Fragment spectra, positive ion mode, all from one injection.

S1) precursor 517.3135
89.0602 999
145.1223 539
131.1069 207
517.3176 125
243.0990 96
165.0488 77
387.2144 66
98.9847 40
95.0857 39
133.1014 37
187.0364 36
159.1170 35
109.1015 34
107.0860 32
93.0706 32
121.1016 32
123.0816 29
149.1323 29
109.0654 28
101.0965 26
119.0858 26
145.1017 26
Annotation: Ion C23H50O10P+, likely [M+H]+ of C23H49O10P; structure open. Estimated probability 0.79. RT = 10.0 min.
Candidates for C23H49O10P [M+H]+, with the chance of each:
CCCCOCCOCCOP(=O)(OCCOCCOCCC)OCCOCCOCCCC (in silico): 0.16
other: 0.84
Peak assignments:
517.3176: C23H50O10P+ precursor
387.2144: C16H36O8P+ (C7H14O2 lost)
243.0990: C8H20O6P+
145.1223: C8H17O2+
131.1069: C7H15O2+
98.9847: H4O4P+
89.0602: C4H9O2+

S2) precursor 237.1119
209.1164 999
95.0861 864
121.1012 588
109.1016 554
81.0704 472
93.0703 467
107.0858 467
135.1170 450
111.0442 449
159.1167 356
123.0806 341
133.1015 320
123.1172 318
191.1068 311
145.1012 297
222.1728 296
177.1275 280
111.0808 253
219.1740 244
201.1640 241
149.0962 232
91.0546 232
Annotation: Ion formula C13H17O4+; adduct and structure open. Estimated probability 0.99. RT = 10.1 min.
Peak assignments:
191.1068: C12H15O2+ (CH2O2 lost)
159.1167: C12H15+ (CH2O4 lost)
149.0962: C10H13O+ (C3H4O3 lost)
145.1012: C11H13+ (C2H4O4 lost)
135.1170: C10H15+ (C3H2O4 lost)
133.1015: C10H13+ (C3H4O4 lost)
123.1172: C9H15+ (C4H2O4 lost)
123.0806: C8H11O+ (C5H6O3 lost)
121.1012: C9H13+ (C4H4O4 lost)
111.0808: C7H11O+ (C6H6O3 lost)
111.0442: C6H7O2+ (C7H10O2 lost)
109.1016: C8H13+ (C5H4O4 lost)
107.0858: C8H11+ (C5H6O4 lost)
95.0861: C7H11+ (C6H6O4 lost)
93.0703: C7H9+ (C6H8O4 lost)
91.0546: C7H7+ (C6H10O4 lost)
81.0704: C6H9+ (C7H8O4 lost)

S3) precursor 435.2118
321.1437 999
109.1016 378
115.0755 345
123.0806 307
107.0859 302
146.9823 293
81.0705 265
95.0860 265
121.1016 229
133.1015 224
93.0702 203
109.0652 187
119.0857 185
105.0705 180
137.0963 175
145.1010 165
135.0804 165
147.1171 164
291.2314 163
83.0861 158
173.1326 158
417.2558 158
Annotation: Ion C18H37NaO8P+, likely [M+Na]+ of C18H37O8P; structure open. Likely class: Organic phosphoric acids and derivatives. This scan alone may not settle the call. Estimated probability 0.89. RT = 10.2 min.
Candidates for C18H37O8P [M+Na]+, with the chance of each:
bis(2-butoxyethyl) 2-(4-oxobutoxy)ethyl phosphate, CCCCOCCOP(=O)(OCCOCCCC)OCCOCCCC=O: 0.09
CCCCOCCOP(=O)(OCCOCCCC)OCCOC(=O)CCC (in silico): 0.07
other: 0.84
Peak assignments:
321.1437: C12H27NaO6P+ (C6H10O2 lost)
173.1326: C13H17+
147.1171: C11H15+
146.9823: C2H5NaO4P+
145.1010: C11H13+
137.0963: C9H13O+
135.0804: C9H11O+
133.1015: C10H13+
123.0806: C8H11O+
121.1016: C9H13+
119.0857: C9H11+
115.0755: C6H11O2+
109.1016: C8H13+
109.0652: C7H9O+
107.0859: C8H11+
105.0705: C8H9+
95.0860: C7H11+
93.0702: C7H9+
83.0861: C6H11+
81.0705: C6H9+

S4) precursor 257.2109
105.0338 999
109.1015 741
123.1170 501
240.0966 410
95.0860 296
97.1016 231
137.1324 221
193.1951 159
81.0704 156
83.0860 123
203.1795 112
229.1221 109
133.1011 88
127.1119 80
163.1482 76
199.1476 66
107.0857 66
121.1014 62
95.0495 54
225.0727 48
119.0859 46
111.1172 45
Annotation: Ion formula C15H29O3+; adduct and structure open. Estimated probability 1.00. RT = 9.7 min.
Peak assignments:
203.1795: C15H23+ (3 H2O lost)
193.1951: C14H25+ (CH2O2 + H2O lost)
163.1482: C12H19+ (C3H10O3 lost)
137.1324: C10H17+ (C5H12O3 lost)
133.1011: C10H13+ (C5H16O3 lost)
127.1119: C8H15O+ (C7H14O2 lost)
123.1170: C9H15+ (C6H14O3 lost)
121.1014: C9H13+ (C6H16O3 lost)
119.0859: C9H11+ (C6H18O3 lost)
111.1172: C8H15+ (C7H14O3 lost)
109.1015: C8H13+ (C7H16O3 lost)
107.0857: C8H11+ (C7H18O3 lost)
97.1016: C7H13+ (C8H16O3 lost)
95.0860: C7H11+ (C8H18O3 lost)
95.0495: C6H7O+ (C9H22O2 lost)
83.0860: C6H11+ (C9H18O3 lost)
81.0704: C6H9+ (C9H20O3 lost)

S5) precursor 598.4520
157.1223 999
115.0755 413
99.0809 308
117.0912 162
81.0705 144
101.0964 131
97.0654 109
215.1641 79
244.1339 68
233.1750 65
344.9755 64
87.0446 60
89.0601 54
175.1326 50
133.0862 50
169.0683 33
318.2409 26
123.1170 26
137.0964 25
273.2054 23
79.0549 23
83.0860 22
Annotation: Ion C30H64NO10+, likely [M+NH4]+ of C30H60O10; structure open. Likely class: Organooxygen compounds. Estimated probability 0.89. RT = 10.3 min.
Candidates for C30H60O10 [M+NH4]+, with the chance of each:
C=CCOCC(C)OCC(C)OCC(C)OCC(C)OCC(C)OCC(C)OCC(C)OCC(C)OCC(C)O (in silico): 0.16
C=CCOC(C)COC(C)COC(C)COC(C)COC(C)COC(C)COC(C)COC(C)COC(C)CO (in silico): 0.04
1,5,9,13,17,21,25,29,33,37-decaoxacyclotetracontane, C1COCCCOCCCOCCCOCCCOCCCOCCCOCCCOCCCOCCCOC1: 0.03
other: 0.77
Peak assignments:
244.1339: C15H18NO2+
233.1750: C12H25O4+
215.1641: C12H23O3+
175.1326: C9H19O3+
157.1223: C9H17O2+
133.0862: C6H13O3+
117.0912: C6H13O2+
115.0755: C6H11O2+
101.0964: C6H13O+
99.0809: C6H11O+
97.0654: C6H9O+
89.0601: C4H9O2+
87.0446: C4H7O2+
81.0705: C6H9+

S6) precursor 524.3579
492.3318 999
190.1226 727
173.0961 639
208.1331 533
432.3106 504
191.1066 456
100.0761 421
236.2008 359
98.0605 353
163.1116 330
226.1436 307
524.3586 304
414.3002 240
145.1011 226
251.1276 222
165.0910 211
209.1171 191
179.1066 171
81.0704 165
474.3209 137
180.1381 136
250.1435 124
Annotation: Ion C29H50NO7+, likely [M+H]+ of C29H49NO7; structure open. Estimated probability 0.71. RT = 10.3 min.
Peak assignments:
524.3586: C29H50NO7+ precursor
492.3318: C28H46NO6+ (CH4O lost)
474.3209: C28H44NO5+ (CH6O2 lost)
432.3106: C26H42NO4+ (C3H8O3 lost)
414.3002: C26H40NO3+ (C3H10O4 lost)
251.1276: C14H19O4+
250.1435: C14H20NO3+
236.2008: C15H26NO+
226.1436: C12H20NO3+
209.1171: C12H17O3+
208.1331: C12H18NO2+
191.1066: C12H15O2+
190.1226: C12H16NO+
180.1381: C11H18NO+
179.1066: C11H15O2+
173.0961: C12H13O+
165.0910: C10H13O2+
163.1116: C11H15O+
145.1011: C11H13+
100.0761: C5H10NO+
98.0605: C5H8NO+
81.0704: C6H9+

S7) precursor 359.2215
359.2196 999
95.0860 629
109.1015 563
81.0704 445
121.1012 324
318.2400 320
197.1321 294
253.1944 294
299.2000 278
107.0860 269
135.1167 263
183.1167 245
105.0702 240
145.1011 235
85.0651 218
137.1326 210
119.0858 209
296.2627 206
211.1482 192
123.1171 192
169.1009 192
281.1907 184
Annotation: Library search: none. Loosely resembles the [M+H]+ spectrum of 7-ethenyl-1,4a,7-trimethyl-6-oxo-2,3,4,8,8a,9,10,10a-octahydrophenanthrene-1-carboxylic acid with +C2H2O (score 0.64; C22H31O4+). Tentative formulas, best first: C22H31O4+ (85% of fragment height). If C22H31O4+: fragment formulas: 299.2000 C20H27O2+, 281.1907 C20H25O+, 211.1482 C16H19+, 197.1321 C15H17+, 183.1167 C14H15+, 169.1009 C13H13+, 145.1011 C11H13+, 137.1326 C10H17+, 135.1167 C10H15+, 123.1171 C9H15+, 121.1012 C9H13+, 119.0858 C9H11+, 109.1015 C8H13+, 107.0860 C8H11+, 105.0702 C8H9+, 95.0860 C7H11+, 85.0651 C5H9O+, 81.0704 C6H9+. Mass differences fit C2H4O2 to 299.2000. RT = 10.2 min

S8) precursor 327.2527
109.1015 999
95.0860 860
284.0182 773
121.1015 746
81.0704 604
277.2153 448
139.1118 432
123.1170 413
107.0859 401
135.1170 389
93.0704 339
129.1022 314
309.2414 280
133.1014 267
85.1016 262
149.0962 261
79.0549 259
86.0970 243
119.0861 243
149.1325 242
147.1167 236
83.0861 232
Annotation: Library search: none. No formula scored well. Small ions: 149.1325 C11H17+, 139.1118 C9H15O+, 135.1170 C10H15+, 123.1170 C9H15+, 121.1015 C9H13+, 119.0861 C9H11+, 109.1015 C8H13+, 107.0859 C8H11+, 95.0860 C7H11+, 93.0704 C7H9+, 86.0970 C5H12N+, 85.1016 C6H13+, 83.0861 C6H11+, 81.0704 C6H9+, 79.0549 C6H7+. RT = 9.6 min

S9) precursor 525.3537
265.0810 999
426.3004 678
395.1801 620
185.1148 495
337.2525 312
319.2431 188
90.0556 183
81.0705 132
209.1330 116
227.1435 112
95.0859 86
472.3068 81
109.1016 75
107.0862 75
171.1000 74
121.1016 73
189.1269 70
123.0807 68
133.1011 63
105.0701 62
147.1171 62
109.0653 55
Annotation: Best ion formula, uncertain: C28H49N2O7+. RT = 9.5 min

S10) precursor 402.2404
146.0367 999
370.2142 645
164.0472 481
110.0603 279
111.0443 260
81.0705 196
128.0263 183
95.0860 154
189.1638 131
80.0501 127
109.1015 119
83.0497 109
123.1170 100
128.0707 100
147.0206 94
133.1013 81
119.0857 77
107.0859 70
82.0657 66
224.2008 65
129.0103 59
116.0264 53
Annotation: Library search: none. Tentative formulas, best first: C20H37NO5P+ (100% of fragment height). Mass differences fit CH4O to 370.2142. Small ions: 133.1013 C10H13+, 128.0707 C6H10NO2+, 123.1170 C9H15+, 119.0857 C9H11+, 111.0443 C6H7O2+, 110.0603 C6H8NO+, 109.1015 C8H13+, 107.0859 C8H11+, 95.0860 C7H11+, 83.0497 C5H7O+, 82.0657 C5H8N+, 81.0705 C6H9+, 80.0501 C5H6N+. RT = 10.1 min

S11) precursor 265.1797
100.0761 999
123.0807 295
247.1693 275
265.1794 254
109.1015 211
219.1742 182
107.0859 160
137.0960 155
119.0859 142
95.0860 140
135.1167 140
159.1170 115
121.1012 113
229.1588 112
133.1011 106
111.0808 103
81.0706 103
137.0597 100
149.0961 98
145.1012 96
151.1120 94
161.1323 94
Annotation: Ion formula C16H25O3+; adduct and structure open. Estimated probability 1.00. RT = 8.7 min.
Peak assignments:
265.1794: C16H25O3+ precursor
247.1693: C16H23O2+ (H2O lost)
229.1588: C16H21O+ (2 H2O lost)
219.1742: C15H23O+ (CH2O2 lost)
161.1323: C12H17+ (C4H8O3 lost)
159.1170: C12H15+ (C4H10O3 lost)
151.1120: C10H15O+ (C6H10O2 lost)
149.0961: C10H13O+ (C6H12O2 lost)
145.1012: C11H13+ (C5H12O3 lost)
137.0960: C9H13O+ (C7H12O2 lost)
137.0597: C8H9O2+ (C8H16O lost)
135.1167: C10H15+ (C6H10O3 lost)
133.1011: C10H13+ (C6H12O3 lost)
123.0807: C8H11O+ (C8H14O2 lost)
121.1012: C9H13+ (C7H12O3 lost)
119.0859: C9H11+ (C7H14O3 lost)
111.0808: C7H11O+ (C9H14O2 lost)
109.1015: C8H13+ (C8H12O3 lost)
107.0859: C8H11+ (C8H14O3 lost)
95.0860: C7H11+ (C9H14O3 lost)
81.0706: C6H9+ (C10H16O3 lost)

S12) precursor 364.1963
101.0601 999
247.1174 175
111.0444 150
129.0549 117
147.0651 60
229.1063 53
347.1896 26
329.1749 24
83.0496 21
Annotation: Ion C16H30NO8+, likely [M+NH4]+ of C16H26O8; structure open. Estimated probability 0.88. RT = 8.8 min.
Candidates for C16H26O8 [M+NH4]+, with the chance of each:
6-[4-(5-carboxypentanoyloxy)butoxy]-6-oxohexanoic acid, O=C(O)CCCCC(=O)OCCCCOC(=O)CCCCC(=O)O: 0.11
O=C(O)CCCCOC(=O)CCCCC(=O)OCCCCC(=O)O (in silico): 0.05
other: 0.84
Peak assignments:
247.1174: C11H19O6+ (C5H11NO2 lost)
147.0651: C6H11O4+
129.0549: C6H9O3+
111.0444: C6H7O2+
101.0601: C5H9O2+

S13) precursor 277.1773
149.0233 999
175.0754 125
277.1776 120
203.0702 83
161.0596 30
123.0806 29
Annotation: Ion formula C15H26NaO3+; adduct and structure open. This ion alone may not settle the call. RT = 9.3 min

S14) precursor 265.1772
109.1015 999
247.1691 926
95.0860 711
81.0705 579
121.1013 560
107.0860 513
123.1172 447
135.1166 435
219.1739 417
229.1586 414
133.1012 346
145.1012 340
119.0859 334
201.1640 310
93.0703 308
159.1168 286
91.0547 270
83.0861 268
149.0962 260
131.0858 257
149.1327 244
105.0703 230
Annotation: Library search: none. No formula scored well. Small ions: 123.1172 C9H15+, 109.1015 C8H13+, 95.0860 C7H11+, 83.0861 C6H11+, 81.0705 C6H9+. RT = 9.3 min

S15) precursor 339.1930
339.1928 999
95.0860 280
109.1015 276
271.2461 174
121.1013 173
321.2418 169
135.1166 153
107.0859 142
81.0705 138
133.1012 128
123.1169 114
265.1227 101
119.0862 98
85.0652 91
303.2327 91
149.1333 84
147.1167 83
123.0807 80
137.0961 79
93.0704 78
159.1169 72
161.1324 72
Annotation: Ion C20H28NaO3+, likely [M+Na]+ of C20H28O3; structure open. Estimated probability 0.76. RT = 10.1 min.
Peak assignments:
339.1928: C20H28NaO3+ precursor
161.1324: C12H17+ (C8H11NaO3 lost)
159.1169: C12H15+ (C8H13NaO3 lost)
149.1333: C11H17+ (C9H11NaO3 lost)
147.1167: C11H15+ (C9H13NaO3 lost)
137.0961: C9H13O+
135.1166: C10H15+
133.1012: C10H13+
123.1169: C9H15+
123.0807: C8H11O+
121.1013: C9H13+
119.0862: C9H11+
109.1015: C8H13+
107.0859: C8H11+
95.0860: C7H11+
93.0704: C7H9+
85.0652: C5H9O+
81.0705: C6H9+

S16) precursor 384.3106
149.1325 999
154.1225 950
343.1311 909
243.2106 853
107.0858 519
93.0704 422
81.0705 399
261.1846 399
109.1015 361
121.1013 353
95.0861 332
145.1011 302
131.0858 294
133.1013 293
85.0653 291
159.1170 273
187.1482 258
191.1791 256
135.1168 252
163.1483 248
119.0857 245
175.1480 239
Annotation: Best ion formula, uncertain: C22H42NO4+. Estimated probability 0.89. RT = 9.9 min.
Peak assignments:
191.1791: C14H23+ (C8H19NO4 lost)
187.1482: C14H19+ (C8H23NO4 lost)
175.1480: C13H19+
163.1483: C12H19+
159.1170: C12H15+
154.1225: C9H16NO+
149.1325: C11H17+
145.1011: C11H13+
135.1168: C10H15+
133.1013: C10H13+
131.0858: C10H11+
121.1013: C9H13+
119.0857: C9H11+
109.1015: C8H13+
107.0858: C8H11+
95.0861: C7H11+
93.0704: C7H9+
85.0653: C5H9O+
81.0705: C6H9+

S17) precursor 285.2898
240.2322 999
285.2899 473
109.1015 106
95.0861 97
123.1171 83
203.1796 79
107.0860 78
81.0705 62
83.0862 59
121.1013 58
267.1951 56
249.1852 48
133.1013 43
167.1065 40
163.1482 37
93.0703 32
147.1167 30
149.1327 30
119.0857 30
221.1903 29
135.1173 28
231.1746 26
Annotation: [M+H]+ of C17H36N2O; probably N-[3-(Dimethylamino)propyl]dodecanamide, CCCCCCCCCCCC(=O)NCCCN(C)C or a near isomer. Estimated probability 0.72. RT = 8.7 min.
Candidates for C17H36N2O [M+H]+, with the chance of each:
N-[3-(Dimethylamino)propyl]dodecanamide, CCCCCCCCCCCC(=O)NCCCN(C)C: 0.72
other: 0.28
Peak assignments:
285.2899: C17H37N2O+ precursor
240.2322: C15H30NO+ (C2H7N lost)
133.1013: C10H13+ (C7H24N2O lost)
123.1171: C9H15+ (C8H22N2O lost)
121.1013: C9H13+ (C8H24N2O lost)
109.1015: C8H13+ (C9H24N2O lost)
107.0860: C8H11+ (C9H26N2O lost)
95.0861: C7H11+ (C10H26N2O lost)
83.0862: C6H11+
81.0705: C6H9+

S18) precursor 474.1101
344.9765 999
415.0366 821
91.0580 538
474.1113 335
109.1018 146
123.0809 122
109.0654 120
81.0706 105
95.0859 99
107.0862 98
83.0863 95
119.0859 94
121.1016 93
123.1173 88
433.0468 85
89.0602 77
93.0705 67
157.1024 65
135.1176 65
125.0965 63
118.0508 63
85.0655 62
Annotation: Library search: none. No formula scored well. Mass differences fit C3H9N to 415.0366. Small ions: 125.0965 C8H13O+, 123.1173 C9H15+, 123.0809 C8H11O+, 121.1016 C9H13+, 119.0859 C9H11+, 109.1018 C8H13+, 109.0654 C7H9O+, 107.0862 C8H11+, 95.0859 C7H11+, 93.0705 C7H9+, 89.0602 C4H9O2+, 81.0706 C6H9+. RT = 10.2 min

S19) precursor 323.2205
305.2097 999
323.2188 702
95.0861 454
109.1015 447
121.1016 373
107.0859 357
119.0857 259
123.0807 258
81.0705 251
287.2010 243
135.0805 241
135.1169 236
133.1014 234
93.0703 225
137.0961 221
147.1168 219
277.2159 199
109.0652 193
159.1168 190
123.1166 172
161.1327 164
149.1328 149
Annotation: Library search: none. No formula scored well. Mass differences fit H2O to 305.2097, 2 H2O to 287.2010, CH2O2 to 277.2159. Small ions: 161.1327 C12H17+, 159.1168 C12H15+, 149.1328 C11H17+, 147.1168 C11H15+, 137.0961 C9H13O+, 135.1169 C10H15+, 135.0805 C9H11O+, 133.1014 C10H13+, 123.1166 C9H15+, 123.0807 C8H11O+, 121.1016 C9H13+, 119.0857 C9H11+, 109.1015 C8H13+, 109.0652 C7H9O+, 107.0859 C8H11+, 95.0861 C7H11+, 93.0703 C7H9+, 81.0705 C6H9+. RT = 9.6 min

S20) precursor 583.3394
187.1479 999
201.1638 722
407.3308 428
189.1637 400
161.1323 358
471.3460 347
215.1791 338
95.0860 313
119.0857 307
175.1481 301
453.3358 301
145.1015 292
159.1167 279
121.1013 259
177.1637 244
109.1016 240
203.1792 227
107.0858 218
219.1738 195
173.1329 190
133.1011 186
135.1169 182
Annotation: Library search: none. Tentative formulas, best first: C36H48NaO5+ (96% of fragment height). Small ions: 173.1329 C13H17+, 161.1323 C12H17+, 159.1167 C12H15+, 145.1015 C11H13+, 135.1169 C10H15+, 133.1011 C10H13+, 121.1013 C9H13+, 119.0857 C9H11+, 109.1016 C8H13+, 107.0858 C8H11+, 95.0860 C7H11+. RT = 8.8 min

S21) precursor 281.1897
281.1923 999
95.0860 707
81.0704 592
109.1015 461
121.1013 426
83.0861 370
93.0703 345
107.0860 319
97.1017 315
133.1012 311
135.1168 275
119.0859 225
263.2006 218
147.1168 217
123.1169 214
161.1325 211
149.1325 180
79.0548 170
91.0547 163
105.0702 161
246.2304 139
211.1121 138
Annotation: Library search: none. Tentative formulas, best first: C20H25O+ (92% of fragment height). If C20H25O+: fragment formulas: 211.1121 C15H15O+, 161.1325 C12H17+, 149.1325 C11H17+, 147.1168 C11H15+, 135.1168 C10H15+, 133.1012 C10H13+, 123.1169 C9H15+, 121.1013 C9H13+, 119.0859 C9H11+, 109.1015 C8H13+, 107.0860 C8H11+, 105.0702 C8H9+, 97.1017 C7H13+, 95.0860 C7H11+, 93.0703 C7H9+, 91.0547 C7H7+, 83.0861 C6H11+, 81.0704 C6H9+, 79.0548 C6H7+. RT = 10.0 min

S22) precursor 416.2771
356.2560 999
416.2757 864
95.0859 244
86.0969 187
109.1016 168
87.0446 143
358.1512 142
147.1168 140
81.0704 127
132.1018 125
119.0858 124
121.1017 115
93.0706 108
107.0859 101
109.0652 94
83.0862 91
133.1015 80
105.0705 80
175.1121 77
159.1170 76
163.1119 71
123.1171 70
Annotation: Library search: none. Tentative formulas, best first: C18H43NO7P+ (95% of fragment height). Mass differences fit C2H4O2 to 356.2560. Small ions: 163.1119 C11H15O+, 159.1170 C12H15+, 147.1168 C11H15+, 133.1015 C10H13+, 132.1018 C6H14NO2+, 123.1171 C9H15+, 121.1017 C9H13+, 119.0858 C9H11+, 109.1016 C8H13+, 109.0652 C7H9O+, 107.0859 C8H11+, 105.0705 C8H9+, 95.0859 C7H11+, 93.0706 C7H9+, 87.0446 C4H7O2+, 86.0969 C5H12N+, 83.0862 C6H11+, 81.0704 C6H9+. RT = 10.3 min

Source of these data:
Source given for the study: environmental samples
Instrument: Q Exactive
Material: seawater dissolved organic matter
Setting: nearshore
Method: C18 reverse phase, Q Exactive
Depth (m): 14
Extract: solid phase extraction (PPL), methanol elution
Study: DOM samples from Aruba 2019
Repository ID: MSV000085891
